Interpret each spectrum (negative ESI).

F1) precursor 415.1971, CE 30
51.931:18|59.014:100 C2H3O2-|87.009:26 C3H3O3-|260.108:22
Which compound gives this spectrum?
The ion is C20H31O9-. A better scan would help confirm this. The spectrum may be mixed. It comes off at 27.8 min.

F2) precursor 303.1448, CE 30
59.014:100 C2H3O2-|87.009:45 C3H3O3-|102.141:24|183.923:27
Which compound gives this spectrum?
Best ion formula, uncertain: C14H23O7-. The spectrum may be mixed. It comes off at 27.8 min.

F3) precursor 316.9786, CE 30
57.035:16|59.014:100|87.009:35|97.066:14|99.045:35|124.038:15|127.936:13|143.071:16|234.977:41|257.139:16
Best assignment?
Likely salt cluster ion: C2H11O9Na6-. The spectrum may be mixed. It comes off at 27.8 min.

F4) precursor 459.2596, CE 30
54.048:31|59.014:100 C2H3O2-|61.988:39|109.891:35
What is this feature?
Best ion formula, uncertain: C23H39O9-. A better scan would help confirm this. The spectrum may be mixed. It comes off at 27.8 min.

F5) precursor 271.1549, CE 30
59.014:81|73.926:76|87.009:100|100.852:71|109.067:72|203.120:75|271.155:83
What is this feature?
Best ion formula, uncertain: C14H23O5-. A better scan would help confirm this. The spectrum may be mixed. It comes off at 27.8 min.

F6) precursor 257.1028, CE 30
59.014:88 C2H3O2-|87.009:86 C3H3O3-|115.039:72 C5H7O3-|137.061:73 C8H9O2-|161.117:55|187.980:63|243.794:59|257.105:100 C12H17O6- precursor
What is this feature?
Best ion formula, uncertain: C12H17O6-. The spectrum may be mixed. It comes off at 27.8 min.

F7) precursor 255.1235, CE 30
87.008:100 C3H3O3-|173.046:78 C7H9O5- (C6H10 lost)
Identity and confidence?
Best ion formula, uncertain: C13H19O5-. The spectrum may be mixed. It comes off at 27.8 min.

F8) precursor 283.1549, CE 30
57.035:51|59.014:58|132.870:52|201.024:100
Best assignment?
Best ion formula, uncertain: C15H23O5-. The spectrum may be mixed. It comes off at 27.8 min.

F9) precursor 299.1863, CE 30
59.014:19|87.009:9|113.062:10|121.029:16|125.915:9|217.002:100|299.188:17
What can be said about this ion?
Best ion formula, uncertain: C16H27O5-. Another ion of the same compound would help confirm this. Much of the strong signal is not assigned to this ion. The spectrum may be mixed. It comes off at 27.8 min.

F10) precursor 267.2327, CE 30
57.034:1 C3H5O-|59.014:1 C2H3O2-|87.008:2|97.066:1 C6H9O-|123.081:1 C8H11O-|165.092:1|185.082:1|185.118:1|223.170:1 C14H23O2- (C3H8 lost)|267.233:100 C17H31O2- precursor
Identity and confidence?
C17H31O2-; most likely C17H32O2 as [M-H]-. No structure assigned. It comes off at 27.8 min.

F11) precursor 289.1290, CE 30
59.014:100 C2H3O2-|95.051:27 C6H7O-|191.810:23|229.224:25|289.130:33 C13H21O7- precursor
Identity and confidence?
Best ion formula, uncertain: C13H21O7-. It comes off at 27.8 min.
Possible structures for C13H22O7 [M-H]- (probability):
  0.09 3-(2-acetyloxy-6-hydroxyoctan-4-yl)oxy-3-oxopropanoic acid, CCC(O)CC(CC(C)OC(C)=O)OC(=O)CC(=O)O
  0.05 (6-acetyloxy-3,7-dihydroxy-5,5-dimethyloxocan-4-yl) acetate, CC(=O)OC1C(O)COCC(O)C(OC(C)=O)C1(C)C
  0.86 not listed

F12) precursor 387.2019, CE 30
59.014:100 C2H3O2-|73.961:26|87.009:32 C3H3O3-|87.925:23|141.017:74|387.200:53 C19H31O8- precursor
Identity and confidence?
Best ion formula, uncertain: C19H31O8-. The spectrum may be mixed. It comes off at 27.8 min.

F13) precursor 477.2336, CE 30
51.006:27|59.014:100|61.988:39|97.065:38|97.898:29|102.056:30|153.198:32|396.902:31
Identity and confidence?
Best ion formula, uncertain: C22H37O11-. A better scan would help confirm this. Much of the strong signal is not assigned to this ion. The spectrum may be mixed. It comes off at 27.8 min.

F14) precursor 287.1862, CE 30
59.014:100 C2H3O2-|75.883:13|87.008:14 C3H3O3-
What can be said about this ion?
C15H27O5-; most likely C15H28O5 as [M-H]-. No structure assigned. The spectrum may be mixed. It comes off at 27.8 min.

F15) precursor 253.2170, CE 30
179.200:11|192.908:9|209.155:27 C13H21O2- (C3H8 lost)|253.217:100 C16H29O2- precursor
Identity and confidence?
C16H29O2-; most likely C16H30O2 as [M-H]-. No structure assigned. The spectrum may be mixed. It comes off at 27.9 min.

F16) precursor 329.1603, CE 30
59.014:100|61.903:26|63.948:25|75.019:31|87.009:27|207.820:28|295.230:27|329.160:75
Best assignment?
The ion is C16H25O7-. A better scan would help confirm this. It comes off at 27.9 min.

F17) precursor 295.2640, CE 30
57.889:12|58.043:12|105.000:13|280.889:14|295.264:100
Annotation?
Best ion formula, uncertain: C19H35O2-. A better scan would help confirm this. It comes off at 27.9 min.

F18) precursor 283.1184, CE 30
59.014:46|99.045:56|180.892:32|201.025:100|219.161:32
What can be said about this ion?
Best ion formula, uncertain: C14H19O6-. The spectrum may be mixed. It comes off at 27.9 min.

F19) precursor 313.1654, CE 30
59.014:100 C2H3O2-|87.009:27 C3H3O3-|109.104:28|288.060:27
Annotation?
Best ion formula, uncertain: C16H25O6-. The spectrum may be mixed. It comes off at 27.9 min.

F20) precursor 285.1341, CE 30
59.014:100 C2H3O2-|181.071:88 C6H13O6-|262.894:83
Annotation?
Best ion formula, uncertain: C14H21O6-. The spectrum may be mixed. It comes off at 27.9 min.

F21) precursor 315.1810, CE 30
59.014:100 C2H3O2-|82.867:16|111.046:15|263.074:16
What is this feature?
Best ion formula, uncertain: C16H27O6-. The spectrum may be mixed. It comes off at 27.9 min.

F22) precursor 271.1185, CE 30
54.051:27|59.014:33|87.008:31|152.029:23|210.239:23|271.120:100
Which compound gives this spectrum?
Best ion formula, uncertain: C13H19O6-. A better scan would help confirm this. It comes off at 27.9 min.

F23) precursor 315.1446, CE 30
59.014:100 C2H3O2-|87.009:31 C3H3O3-|148.053:17 C9H8O2-•|252.297:16|301.996:17
What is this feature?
Best ion formula, uncertain: C15H23O7-. A better scan would help confirm this. It comes off at 27.9 min.

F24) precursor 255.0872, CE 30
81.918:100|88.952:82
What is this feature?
Best ion formula, uncertain: C12H15O6-. A better scan would help confirm this. The spectrum may be mixed. It comes off at 27.9 min.

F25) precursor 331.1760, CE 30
59.014:100 C2H3O2-|155.031:7|157.073:8|271.118:17 C13H19O6- (C3H8O lost)
Best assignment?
Best ion formula, uncertain: C16H27O7-. The spectrum may be mixed. It comes off at 27.9 min.

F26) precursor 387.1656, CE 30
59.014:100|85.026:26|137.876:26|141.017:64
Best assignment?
Best ion formula, uncertain: C18H27O9-. The spectrum may be mixed. It comes off at 27.9 min.

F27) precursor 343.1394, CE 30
59.014:100 C2H3O2-|123.903:27|321.238:24|336.262:28
Best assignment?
Best ion formula, uncertain: C16H23O8-. The spectrum may be mixed. It comes off at 27.9 min.

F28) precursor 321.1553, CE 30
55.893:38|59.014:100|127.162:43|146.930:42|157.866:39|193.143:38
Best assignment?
Best ion formula, uncertain: C14H25O8-. A better scan would help confirm this. Much of the strong signal is not assigned to this ion. It comes off at 27.9 min.

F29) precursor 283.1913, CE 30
57.034:50 C3H5O-|59.014:36 C2H3O2-|83.050:50 C5H7O-|201.026:100|283.194:80 C16H27O4- precursor
Best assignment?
The ion is C16H27O4-. A better scan would help confirm this. The spectrum may be mixed. It comes off at 27.9 min.

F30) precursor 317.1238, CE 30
57.035:21 C3H5O-|59.014:100 C2H3O2-|87.009:12 C3H3O3-|99.045:33 C5H7O2-|113.061:16 C6H9O2-|143.013:9|234.977:23|235.973:16|268.114:10|296.721:10
Annotation?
Best ion formula, uncertain: C14H21O8-. Another ion of the same compound would help confirm this. The spectrum may be mixed. It comes off at 27.9 min.

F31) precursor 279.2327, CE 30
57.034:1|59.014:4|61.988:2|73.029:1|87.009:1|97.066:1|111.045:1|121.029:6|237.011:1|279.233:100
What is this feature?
The ion is C18H31O2-. It comes off at 27.9 min.

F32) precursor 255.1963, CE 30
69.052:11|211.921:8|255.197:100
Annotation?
Best ion formula, uncertain: C15H27O3-. A better scan would help confirm this. The spectrum may be mixed. It comes off at 27.9 min.

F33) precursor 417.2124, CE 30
59.014:100 C2H3O2-|84.894:19|201.823:17|240.301:17|316.151:18
What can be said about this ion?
The ion is C20H33O9-. A better scan would help confirm this. It comes off at 27.9 min.

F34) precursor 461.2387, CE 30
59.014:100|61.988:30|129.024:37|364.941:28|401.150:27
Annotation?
Best ion formula, uncertain: C22H37O10-. A better scan would help confirm this. Much of the strong signal is not assigned to this ion. The spectrum may be mixed. It comes off at 27.9 min.

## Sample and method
Sample origin: Caenorhabditis elegans
Acquired on: Thermo Orbitrap ID-X Tribrid
Preparation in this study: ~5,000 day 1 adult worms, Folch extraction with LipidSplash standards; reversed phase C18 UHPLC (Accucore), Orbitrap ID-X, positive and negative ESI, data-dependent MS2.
Method: negative mode lipidomics, C18
Medium: NGM plates with OP50, 51 mM NaCl
Material: whole worms (day 1 adults)
Time: day 1 adult
Genotype: wild type
Dataset: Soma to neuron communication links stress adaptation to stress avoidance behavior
